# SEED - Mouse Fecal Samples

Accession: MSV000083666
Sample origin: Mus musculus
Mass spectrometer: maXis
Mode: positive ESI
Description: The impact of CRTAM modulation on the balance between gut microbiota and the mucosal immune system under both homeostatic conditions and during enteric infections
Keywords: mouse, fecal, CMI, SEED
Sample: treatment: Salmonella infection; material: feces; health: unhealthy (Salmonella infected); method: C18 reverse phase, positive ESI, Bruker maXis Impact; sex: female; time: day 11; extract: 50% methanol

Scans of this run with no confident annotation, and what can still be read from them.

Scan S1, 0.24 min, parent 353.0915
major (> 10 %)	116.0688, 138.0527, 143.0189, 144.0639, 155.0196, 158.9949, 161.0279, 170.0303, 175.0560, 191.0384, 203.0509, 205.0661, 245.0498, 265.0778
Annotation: Precursor loses C6H10O5 to 191.0384. By mass alone: 116.0688 C5H10NO2+.

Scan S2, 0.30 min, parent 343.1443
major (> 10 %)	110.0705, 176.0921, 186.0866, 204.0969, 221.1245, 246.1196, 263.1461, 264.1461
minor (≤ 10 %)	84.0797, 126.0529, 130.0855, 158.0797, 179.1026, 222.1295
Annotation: By mass alone: 84.0797 C5H10N+.

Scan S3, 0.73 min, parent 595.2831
major (> 10 %)	126.0542 [C6H8NO2+], 138.0546 [C7H8NO2+], 166.0874, 187.1068 [C8H15N2O3+], 204.0853 [C8H14NO5+], 212.0895 [C10H14NO4+], 229.1194, 230.1160 [C14H16NO2+], 246.1447, 247.1466, 449.2224 [C18H33N4O9+]
minor (≤ 10 %)	132.1009 [C6H14NO2+], 213.0907, 329.1833 [C16H27NO6+•]
Annotation: Likely formula C24H42N4O13 ([M+H]+, ion C24H43N4O13+).

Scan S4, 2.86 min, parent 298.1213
major (> 10 %)	94.0644 [C6H8N+], 135.0907 [C8H11N2+], 136.0954, 167.0635 [C8H11N2S+], 169.0782 [C8H13N2S+]
minor (≤ 10 %)	88.0379, 110.0716, 137.0587 [C8H9O2+], 137.1044, 153.0993, 168.0669, 235.0270, 256.1101 [C11H18N3O2S+], 298.1213 [precursor]
Annotation: Ion formula probably C13H20N3O3S+.

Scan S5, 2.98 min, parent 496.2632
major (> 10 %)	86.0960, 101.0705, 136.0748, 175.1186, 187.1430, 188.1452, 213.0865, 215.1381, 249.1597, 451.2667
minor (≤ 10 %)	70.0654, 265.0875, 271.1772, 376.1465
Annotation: By mass alone: 101.0705 C4H9N2O+, 86.0960 C5H12N+, 70.0654 C4H8N+.

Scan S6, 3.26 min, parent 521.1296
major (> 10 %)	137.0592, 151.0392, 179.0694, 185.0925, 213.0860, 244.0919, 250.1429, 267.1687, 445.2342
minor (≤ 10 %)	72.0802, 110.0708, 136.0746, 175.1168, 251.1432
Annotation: By mass alone: 72.0802 C4H10N+.

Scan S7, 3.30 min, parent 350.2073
major (> 10 %)	86.0955 [C5H12N+], 120.0804 [C8H10N+], 157.1325 [C8H17N2O+], 166.0848 [C9H12NO2+], 271.0585
minor (≤ 10 %)	87.0985, 121.0282, 132.0784, 143.0833, 158.1379, 185.1262, 188.0691 [C11H10NO2+], 215.0757, 243.0652
Annotation: [M+H]+ of C18H27N3O4; probably Ile-Ala-Phe, CCC(C)C(N)C(=O)NC(C)C(=O)NC(Cc1ccccc1)C(=O)O or a near isomer.
Candidates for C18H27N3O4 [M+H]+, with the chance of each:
- Ile-Ala-Phe, CCC(C)C(N)C(=O)NC(C)C(=O)NC(Cc1ccccc1)C(=O)O, p=0.70
- Leu-Ala-Phe, CC(C)CC(N)C(=O)NC(C)C(=O)NC(Cc1ccccc1)C(=O)O, p=0.06
- other, p=0.24

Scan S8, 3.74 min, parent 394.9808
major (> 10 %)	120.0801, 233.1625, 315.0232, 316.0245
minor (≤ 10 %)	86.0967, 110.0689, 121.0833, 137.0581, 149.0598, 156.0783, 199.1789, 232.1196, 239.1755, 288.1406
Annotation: Precursor loses SO3 to 315.0232. By mass alone: 120.0801 C8H10N+, 86.0967 C5H12N+. Possible markers: 120.0801 (phenylalanine immonium).

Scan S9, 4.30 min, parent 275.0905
major (> 10 %)	107.0480 [C7H7O+], 121.0273 [C7H5O2+], 121.0645 [C8H9O+], 149.0593 [C9H9O2+], 153.0533 [C8H9O3+], 163.0379 [C9H7O3+]
minor (≤ 10 %)	93.0683 [C7H9+], 103.0534 [C8H7+], 105.0447, 119.0486 [C8H7O+], 122.0675, 135.0432 [C8H7O2+], 153.0166 [C7H5O4+], 242.0587
Annotation: Tentatively 6'-Hydroxy-O-desmethylangolensin, CC(C(=O)c1c(O)cc(O)cc1O)c1ccc(O)cc1 (C15H14O5, [M+H]+).
Candidates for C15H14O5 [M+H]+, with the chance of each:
- 6'-Hydroxy-O-desmethylangolensin, CC(C(=O)c1c(O)cc(O)cc1O)c1ccc(O)cc1, p=0.66
- 5'-Hydroxy-O-desmethylangolensin, CC(C(=O)c1cc(O)c(O)cc1O)c1ccc(O)cc1, p=0.06
- other, p=0.28

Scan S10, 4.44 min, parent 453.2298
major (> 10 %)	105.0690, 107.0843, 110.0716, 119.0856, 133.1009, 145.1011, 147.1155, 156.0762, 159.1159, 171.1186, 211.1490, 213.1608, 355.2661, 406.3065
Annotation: By mass alone: 159.1159 C12H15+, 147.1155 C11H15+, 145.1011 C11H13+, 133.1009 C10H13+, 119.0856 C9H11+, 107.0843 C8H11+, 105.0690 C8H9+.

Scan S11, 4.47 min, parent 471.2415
major (> 10 %)	105.0685 [C8H9+], 135.1143, 145.0997 [C11H13+], 147.1148 [C11H15+], 159.1161 [C12H15+], 161.1332, 173.1320 [C13H17+], 177.1238, 227.1809 [C14H27S+], 319.2415 [C21H35S+], 337.2493, 355.2626 [C21H39O2S+], 356.2675, 373.2714 [C24H37O3+]
Annotation: Ion formula probably C24H39O7S+.

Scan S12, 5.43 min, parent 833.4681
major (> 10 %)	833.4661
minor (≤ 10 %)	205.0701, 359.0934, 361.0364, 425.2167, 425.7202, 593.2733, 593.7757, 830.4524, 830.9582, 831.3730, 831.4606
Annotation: Ion formula C43H70NaO14+; adduct and structure open. This ion alone may not settle the call.

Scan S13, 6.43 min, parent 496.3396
major (> 10 %)	124.0374, 184.0721 [C5H15NO4P+], 185.0794 [C9H13O4+], 245.1910
minor (≤ 10 %)	125.0016, 149.1323 [C11H17+], 159.1141, 163.1490, 189.1667, 203.1743, 231.2125, 305.2481, 371.1598, 493.3026
Annotation: Ion formula probably C24H51NO7P+.
